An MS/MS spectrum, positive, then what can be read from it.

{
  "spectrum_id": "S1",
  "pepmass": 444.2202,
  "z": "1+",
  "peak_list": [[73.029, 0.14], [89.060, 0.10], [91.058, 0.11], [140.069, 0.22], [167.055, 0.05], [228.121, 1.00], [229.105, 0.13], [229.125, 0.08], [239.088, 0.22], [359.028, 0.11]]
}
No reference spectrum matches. No formula scored well. By mass alone: 89.060 C4H9O2+, 73.029 C3H5O2+. It comes off at 0.7 min.

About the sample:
Source: Homo sapiens
Acquired on: Q Exactive
Method: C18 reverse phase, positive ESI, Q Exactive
Time: day 3
Material: feces
Extract: ethanol-water (9:1)
Accession: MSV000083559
